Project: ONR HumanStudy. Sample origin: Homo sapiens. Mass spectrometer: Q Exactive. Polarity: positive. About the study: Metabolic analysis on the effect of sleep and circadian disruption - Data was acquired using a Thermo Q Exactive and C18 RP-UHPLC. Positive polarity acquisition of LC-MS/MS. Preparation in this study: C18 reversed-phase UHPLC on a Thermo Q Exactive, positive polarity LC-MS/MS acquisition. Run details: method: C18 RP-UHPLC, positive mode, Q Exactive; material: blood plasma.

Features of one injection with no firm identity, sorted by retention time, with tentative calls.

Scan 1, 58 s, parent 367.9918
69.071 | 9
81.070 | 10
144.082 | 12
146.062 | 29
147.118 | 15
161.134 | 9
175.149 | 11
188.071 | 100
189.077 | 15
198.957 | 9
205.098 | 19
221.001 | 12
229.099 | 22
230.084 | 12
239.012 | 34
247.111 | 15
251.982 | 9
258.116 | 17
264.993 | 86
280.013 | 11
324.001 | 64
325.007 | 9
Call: Reads as metal adduct ion. A better scan would help confirm this. Estimated probability 0.74.

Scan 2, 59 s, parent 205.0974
60.045 | 10 (C2H6NO+ (loss of C9H7NO))
118.065 | 8 (C8H8N+ (*c1c[nH]c2ccccc12))
130.050 | 4
144.081 | 11 (C10H10N+ (loss of CH3NO2))
146.060 | 72 (C9H8NO+ (loss of C2H5NO))
147.064 | 9
159.091 | 7 (C10H11N2+ tryptophan immonium)
163.942 | 8
181.951 | 5
188.071 | 100 (C11H10NO2+ (loss of NH3))
189.074 | 16
Call: Likely Tryptophan, NC(Cc1c[nH]c2ccccc12)C(=O)O (C11H12N2O2, [M+H]+). Estimated probability 0.83.
Structure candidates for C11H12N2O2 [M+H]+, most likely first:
  83% Tryptophan, NC(Cc1c[nH]c2ccccc12)C(=O)O
  17% none of these

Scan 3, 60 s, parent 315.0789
50.948 | 1
58.066 | 5 (C3H8N+)
71.039 | 1
81.070 | 1 (C6H9+)
84.082 | 2 (C5H10N+)
85.029 | 2 (C4H5O2+)
102.092 | 2 (C5H12NO+)
123.118 | 2
159.067 | 2
182.045 | 7 (C8H8NO4+ (loss of C2H8NNaO4))
216.123 | 15
216.823 | 1
239.066 | 1 (C10H11N2O5+ (loss of H5NaO3))
255.274 | 1
257.077 | 4 (C10H13N2O6+ (loss of H3NaO2))
289.063 | 1 (C8H14N2NaO8+ (loss of C2H2))
315.079 | 100 (C10H16N2NaO8+ precursor)
Call: Best ion formula, uncertain: C10H16N2NaO8+. Estimated probability 0.83.

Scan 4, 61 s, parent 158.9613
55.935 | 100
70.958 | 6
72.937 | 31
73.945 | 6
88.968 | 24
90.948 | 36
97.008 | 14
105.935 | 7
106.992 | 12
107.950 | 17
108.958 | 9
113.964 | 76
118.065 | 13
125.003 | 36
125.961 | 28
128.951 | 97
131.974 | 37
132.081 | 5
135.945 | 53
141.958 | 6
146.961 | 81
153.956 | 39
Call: Reads as inorganic or metal-containing ion. Estimated probability 0.80.

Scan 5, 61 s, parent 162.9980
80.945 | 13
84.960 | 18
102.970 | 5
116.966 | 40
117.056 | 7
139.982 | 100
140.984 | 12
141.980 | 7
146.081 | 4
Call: Reads as inorganic or metal-containing ion. A better scan would help confirm this. Estimated probability 0.78.

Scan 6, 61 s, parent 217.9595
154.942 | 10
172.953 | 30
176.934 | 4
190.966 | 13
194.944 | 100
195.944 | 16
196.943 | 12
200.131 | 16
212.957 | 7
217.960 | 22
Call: Reads as inorganic or metal-containing ion. Estimated probability 0.80.

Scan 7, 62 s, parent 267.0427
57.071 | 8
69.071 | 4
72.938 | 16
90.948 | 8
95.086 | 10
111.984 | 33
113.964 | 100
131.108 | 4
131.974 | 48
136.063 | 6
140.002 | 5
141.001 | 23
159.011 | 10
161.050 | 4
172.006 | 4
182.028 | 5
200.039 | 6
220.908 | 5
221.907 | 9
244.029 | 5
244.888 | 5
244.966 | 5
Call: Likely iron adduct ion: FeC10H15N2O3+. Estimated probability 0.91.

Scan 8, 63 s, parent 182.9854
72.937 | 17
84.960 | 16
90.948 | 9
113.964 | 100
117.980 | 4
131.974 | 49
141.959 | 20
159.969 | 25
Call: Reads as inorganic or metal-containing ion. Estimated probability 0.80.

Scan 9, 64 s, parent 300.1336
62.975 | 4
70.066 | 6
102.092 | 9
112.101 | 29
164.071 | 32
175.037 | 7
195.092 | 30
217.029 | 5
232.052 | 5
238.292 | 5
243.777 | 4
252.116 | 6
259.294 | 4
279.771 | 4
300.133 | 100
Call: By mass alone: 102.092 C5H12NO+, 70.066 C4H8N+. Often a marker: 70.066 (proline immonium); isomers are possible.

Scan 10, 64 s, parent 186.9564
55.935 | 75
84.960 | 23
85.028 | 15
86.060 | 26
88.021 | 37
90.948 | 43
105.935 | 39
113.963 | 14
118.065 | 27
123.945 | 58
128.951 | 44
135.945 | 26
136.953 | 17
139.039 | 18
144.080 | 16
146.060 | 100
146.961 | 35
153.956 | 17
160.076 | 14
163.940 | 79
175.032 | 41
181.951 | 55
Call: Reads as inorganic or metal-containing ion. Estimated probability 0.80.

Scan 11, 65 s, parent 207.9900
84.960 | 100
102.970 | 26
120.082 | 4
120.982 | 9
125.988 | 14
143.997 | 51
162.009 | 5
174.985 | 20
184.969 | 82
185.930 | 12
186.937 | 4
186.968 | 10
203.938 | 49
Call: Reads as inorganic or metal-containing ion. Estimated probability 0.80.

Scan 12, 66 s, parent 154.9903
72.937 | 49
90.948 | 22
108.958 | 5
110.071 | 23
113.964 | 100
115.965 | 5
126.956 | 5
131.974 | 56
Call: Reads as inorganic or metal-containing ion. Estimated probability 0.80.

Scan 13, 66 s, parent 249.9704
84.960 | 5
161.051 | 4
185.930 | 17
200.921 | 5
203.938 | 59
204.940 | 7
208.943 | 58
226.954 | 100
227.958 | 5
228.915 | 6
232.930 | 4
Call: Reads as inorganic or metal-containing ion. Estimated probability 0.80.

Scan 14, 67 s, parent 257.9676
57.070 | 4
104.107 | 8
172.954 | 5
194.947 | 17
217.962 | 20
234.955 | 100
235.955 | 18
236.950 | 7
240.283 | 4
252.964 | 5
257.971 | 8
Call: Reads as inorganic or metal-containing ion. Estimated probability 0.80.

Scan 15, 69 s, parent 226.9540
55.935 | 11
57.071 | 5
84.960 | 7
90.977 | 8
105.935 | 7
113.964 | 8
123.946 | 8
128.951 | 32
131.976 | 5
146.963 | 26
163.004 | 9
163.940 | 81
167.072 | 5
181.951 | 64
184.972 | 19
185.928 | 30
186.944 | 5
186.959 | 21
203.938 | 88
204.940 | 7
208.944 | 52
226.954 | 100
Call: Reads as inorganic or metal-containing ion. Estimated probability 0.80.

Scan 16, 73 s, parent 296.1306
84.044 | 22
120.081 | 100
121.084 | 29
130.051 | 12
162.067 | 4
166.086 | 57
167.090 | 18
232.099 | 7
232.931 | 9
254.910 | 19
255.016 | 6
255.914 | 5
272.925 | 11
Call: Candidate ion formulas, none certain: C15H22NO3S+ (54% of fragment height). By mass alone: 120.081 C8H10N+, 84.044 C4H6NO+. Often a marker: 120.081 (phenylalanine immonium), 84.044 (glutamate or glutamine fragment); isomers are possible.

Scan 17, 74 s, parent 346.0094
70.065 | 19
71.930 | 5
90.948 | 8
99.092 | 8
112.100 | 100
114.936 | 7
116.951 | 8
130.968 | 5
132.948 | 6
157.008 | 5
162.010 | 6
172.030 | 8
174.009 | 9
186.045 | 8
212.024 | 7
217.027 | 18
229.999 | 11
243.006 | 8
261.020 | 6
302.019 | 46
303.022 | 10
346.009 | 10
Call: Mass differences fit CO2 to 302.019. By mass alone: 99.092 C5H11N2+, 70.065 C4H8N+. Often a marker: 70.065 (proline immonium); isomers are possible.

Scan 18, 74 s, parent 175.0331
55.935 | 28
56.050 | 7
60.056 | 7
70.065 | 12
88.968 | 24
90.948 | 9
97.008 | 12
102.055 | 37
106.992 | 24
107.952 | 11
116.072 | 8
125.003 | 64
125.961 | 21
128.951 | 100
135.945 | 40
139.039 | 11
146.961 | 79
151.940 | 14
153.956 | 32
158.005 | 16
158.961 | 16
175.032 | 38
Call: Unassigned.

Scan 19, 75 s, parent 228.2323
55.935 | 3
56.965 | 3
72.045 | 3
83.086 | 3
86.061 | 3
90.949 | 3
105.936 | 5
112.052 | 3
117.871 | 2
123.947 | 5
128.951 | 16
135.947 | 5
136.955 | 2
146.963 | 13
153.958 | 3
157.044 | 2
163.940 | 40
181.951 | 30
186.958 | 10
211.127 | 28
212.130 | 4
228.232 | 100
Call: Reads as inorganic or metal-containing ion. Estimated probability 0.80.

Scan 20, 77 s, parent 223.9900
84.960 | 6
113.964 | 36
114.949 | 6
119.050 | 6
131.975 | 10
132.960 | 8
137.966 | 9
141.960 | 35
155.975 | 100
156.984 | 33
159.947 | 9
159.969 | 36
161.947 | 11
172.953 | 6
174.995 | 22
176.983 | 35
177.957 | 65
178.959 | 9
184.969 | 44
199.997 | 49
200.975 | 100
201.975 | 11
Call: Reads as inorganic or metal-containing ion. Estimated probability 0.80.

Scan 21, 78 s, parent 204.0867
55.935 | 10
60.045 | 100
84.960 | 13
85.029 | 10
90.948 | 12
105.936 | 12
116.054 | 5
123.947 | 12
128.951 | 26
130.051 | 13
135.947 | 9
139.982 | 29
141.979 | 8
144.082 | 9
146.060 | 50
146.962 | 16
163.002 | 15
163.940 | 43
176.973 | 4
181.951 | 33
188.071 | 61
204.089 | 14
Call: Best ion formula, uncertain: C8H14NO5+. This spectrum alone may not be enough to confirm it. Some main peaks are unassigned, so the spectrum may be mixed.

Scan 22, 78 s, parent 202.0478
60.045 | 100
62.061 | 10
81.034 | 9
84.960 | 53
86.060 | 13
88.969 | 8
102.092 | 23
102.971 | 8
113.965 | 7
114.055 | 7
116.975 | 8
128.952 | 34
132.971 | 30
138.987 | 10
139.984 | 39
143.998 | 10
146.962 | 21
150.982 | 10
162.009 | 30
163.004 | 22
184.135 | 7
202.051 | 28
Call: The ion is C9H9NNaO3+. Another ion of the same compound would help confirm this. Some main peaks are unassigned, so the spectrum may be mixed.
